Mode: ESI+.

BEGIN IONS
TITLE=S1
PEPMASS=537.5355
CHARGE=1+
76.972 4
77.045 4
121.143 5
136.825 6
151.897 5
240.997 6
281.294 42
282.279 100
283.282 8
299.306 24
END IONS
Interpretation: Tentatively N-[2-(hexadecanoylamino)ethyl]hexadecanamide, CCCCCCCCCCCCCCCC(=O)NCCNC(=O)CCCCCCCCCCCCCCC or a related isomer (C34H68N2O2, [M+H]+). Likely class: Fatty Acyls. Confidence 0.67. RT = 648 s.
Structure candidates for C34H68N2O2 [M+H]+, most likely first: N-[2-(hexadecanoylamino)ethyl]hexadecanamide, CCCCCCCCCCCCCCCC(=O)NCCNC(=O)CCCCCCCCCCCCCCC (67%) | not listed (33%)
Fragment ions: 282.279: C18H36NO+ | 299.306: C18H39N2O+

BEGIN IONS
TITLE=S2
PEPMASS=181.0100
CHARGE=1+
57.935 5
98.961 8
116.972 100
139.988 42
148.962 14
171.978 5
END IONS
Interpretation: Reads as inorganic or metal-containing ion. Confidence 0.80. RT = 640 s

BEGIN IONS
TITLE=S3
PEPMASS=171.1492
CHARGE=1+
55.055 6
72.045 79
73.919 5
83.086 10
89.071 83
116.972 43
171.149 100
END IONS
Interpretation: [M+H]+ of C9H18N2O; best candidate, uncertain: 3-Cyclohexyl-1,1-dimethylurea, CN(C)C(=O)NC1CCCCC1. Confidence 0.57. RT = 642 s.
Structure candidates for C9H18N2O [M+H]+, most likely first: 3-Cyclohexyl-1,1-dimethylurea, CN(C)C(=O)NC1CCCCC1 (57%) | not listed (43%)
Fragment ions: 55.055: C4H7+ (C5H12N2O lost) | 72.045: C3H6NO+ (C6H13N lost) | 83.086: C6H11+ (C3H8N2O lost) | 89.071: C3H9N2O+ (C6H10 lost) | 171.149: precursor

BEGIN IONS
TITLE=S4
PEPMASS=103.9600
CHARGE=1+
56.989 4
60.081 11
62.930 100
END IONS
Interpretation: Reads as inorganic or metal-containing ion. This scan alone may not settle the call. Confidence 0.78. RT = 623 s

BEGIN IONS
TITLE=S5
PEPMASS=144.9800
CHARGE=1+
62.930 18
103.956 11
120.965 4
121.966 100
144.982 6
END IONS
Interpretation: Reads as inorganic or metal-containing ion. This scan alone may not settle the call. Confidence 0.78. RT = 647 s

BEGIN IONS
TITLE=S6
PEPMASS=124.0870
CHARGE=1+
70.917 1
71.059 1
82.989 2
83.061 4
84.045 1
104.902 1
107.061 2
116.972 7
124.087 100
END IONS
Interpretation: Tentative composition C6H10N3+. RT = 605 s

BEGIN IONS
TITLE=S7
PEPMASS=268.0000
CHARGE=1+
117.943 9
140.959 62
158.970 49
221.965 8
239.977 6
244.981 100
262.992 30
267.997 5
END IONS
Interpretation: Reads as inorganic or metal-containing ion. Confidence 0.80. RT = 607 s

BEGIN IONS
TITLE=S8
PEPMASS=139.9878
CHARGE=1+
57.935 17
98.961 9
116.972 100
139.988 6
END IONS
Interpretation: Reads as inorganic or metal-containing ion. Confidence 0.80. RT = 622 s

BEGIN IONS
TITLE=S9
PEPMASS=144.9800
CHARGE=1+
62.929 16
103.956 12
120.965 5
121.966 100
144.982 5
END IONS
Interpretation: Reads as inorganic or metal-containing ion. Confidence 0.80. RT = 617 s

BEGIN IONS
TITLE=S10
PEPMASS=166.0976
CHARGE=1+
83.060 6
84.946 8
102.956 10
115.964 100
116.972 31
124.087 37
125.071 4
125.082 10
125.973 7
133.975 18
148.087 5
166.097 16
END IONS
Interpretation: Composition C8H12N3O+; not identified further. This scan alone may not settle the call. Some main peaks are unassigned, so the spectrum may be mixed. RT = 636 s

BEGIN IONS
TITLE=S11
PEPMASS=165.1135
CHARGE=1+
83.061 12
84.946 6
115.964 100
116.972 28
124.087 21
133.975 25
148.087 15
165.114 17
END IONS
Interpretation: Tentative composition C8H13N4+. This scan alone may not settle the call. Some main peaks are unassigned, so the spectrum may be mixed. RT = 634 s

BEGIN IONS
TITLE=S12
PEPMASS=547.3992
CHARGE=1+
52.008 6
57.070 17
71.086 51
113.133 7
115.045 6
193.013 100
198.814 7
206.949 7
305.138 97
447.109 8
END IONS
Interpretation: Ion C33H55O6+, likely [M+H]+ of C33H54O6; structure open. Likely class: Benzene and substituted derivatives. Confidence 0.99. RT = 607 s.
Structure candidates for C33H54O6 [M+H]+, most likely first: Tris(2-ethylhexyl)trimellitate, CCCCC(CC)COC(=O)c1ccc(C(=O)OCC(CC)CCCC)c(C(=O)OCC(CC)CCCC)c1 (30%) | tris(6-methylheptyl) benzene-1,2,4-tricarboxylate, CC(C)CCCCCOC(=O)c1ccc(C(=O)OCCCCCC(C)C)c(C(=O)OCCCCCC(C)C)c1 (12%) | trioctyl benzene-1,2,4-tricarboxylate, CCCCCCCCOC(=O)c1ccc(C(=O)OCCCCCCCC)c(C(=O)OCCCCCCCC)c1 (11%) | tris(2-ethylhexyl) benzene-1,2,3-tricarboxylate, CCCCC(CC)COC(=O)c1cccc(C(=O)OCC(CC)CCCC)c1C(=O)OCC(CC)CCCC (4%) | tris(6-methylheptyl) benzene-1,2,3-tricarboxylate, CC(C)CCCCCOC(=O)c1cccc(C(=O)OCCCCCC(C)C)c1C(=O)OCCCCCC(C)C (4%) | not listed (39%)
Fragment ions: 57.070: C4H9+ | 71.086: C5H11+ | 113.133: C8H17+ | 193.013: C9H5O5+ | 305.138: C17H21O5+

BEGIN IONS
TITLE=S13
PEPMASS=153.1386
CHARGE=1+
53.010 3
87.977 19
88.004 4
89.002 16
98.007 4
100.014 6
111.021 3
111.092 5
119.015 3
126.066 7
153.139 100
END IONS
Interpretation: Tentative composition C9H17N2+. This scan alone may not settle the call. RT = 646 s

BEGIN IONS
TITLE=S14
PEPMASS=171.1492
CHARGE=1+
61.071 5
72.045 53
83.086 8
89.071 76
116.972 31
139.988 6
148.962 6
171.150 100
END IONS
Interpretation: [M+H]+ of C9H18N2O; best candidate, uncertain: 3-Cyclohexyl-1,1-dimethylurea, CN(C)C(=O)NC1CCCCC1. Confidence 0.57. RT = 612 s.
Structure candidates for C9H18N2O [M+H]+, most likely first: 3-Cyclohexyl-1,1-dimethylurea, CN(C)C(=O)NC1CCCCC1 (57%) | not listed (43%)
Fragment ions: 72.045: C3H6NO+ (C6H13N lost) | 83.086: C6H11+ (C3H8N2O lost) | 89.071: C3H9N2O+ (C6H10 lost) | 171.150: precursor

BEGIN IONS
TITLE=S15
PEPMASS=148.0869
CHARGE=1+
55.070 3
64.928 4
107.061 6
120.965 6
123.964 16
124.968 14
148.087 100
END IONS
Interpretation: Tentative composition C8H10N3+. RT = 648 s

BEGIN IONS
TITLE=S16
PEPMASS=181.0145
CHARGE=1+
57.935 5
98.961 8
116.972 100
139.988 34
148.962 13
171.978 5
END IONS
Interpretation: Reads as inorganic or metal-containing ion. Confidence 0.80. RT = 609 s

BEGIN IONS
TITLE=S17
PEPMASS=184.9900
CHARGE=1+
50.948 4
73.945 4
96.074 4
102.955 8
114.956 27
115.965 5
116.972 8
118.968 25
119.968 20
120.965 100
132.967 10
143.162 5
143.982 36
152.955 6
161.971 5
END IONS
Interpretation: Reads as inorganic or metal-containing ion. Confidence 0.80. RT = 619 s

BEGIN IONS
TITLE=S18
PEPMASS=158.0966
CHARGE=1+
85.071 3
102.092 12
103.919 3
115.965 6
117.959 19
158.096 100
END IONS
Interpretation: Reads as inorganic or metal-containing ion. This scan alone may not settle the call. Confidence 0.78. RT = 612 s

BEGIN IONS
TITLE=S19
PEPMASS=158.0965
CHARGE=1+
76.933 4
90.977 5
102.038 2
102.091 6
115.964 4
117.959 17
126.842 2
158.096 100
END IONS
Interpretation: Reads as inorganic or metal-containing ion. This scan alone may not settle the call. Confidence 0.78. RT = 642 s

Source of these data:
Source: Mus musculus
Instrument: Q Exactive
Study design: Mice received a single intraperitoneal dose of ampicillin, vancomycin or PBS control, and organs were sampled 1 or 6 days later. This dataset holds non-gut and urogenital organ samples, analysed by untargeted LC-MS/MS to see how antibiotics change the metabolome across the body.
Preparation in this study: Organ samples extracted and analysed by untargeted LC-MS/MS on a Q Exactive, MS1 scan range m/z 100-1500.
Sex: female
Material: lung
Title: ABX 3D Mouse Plates 22-28
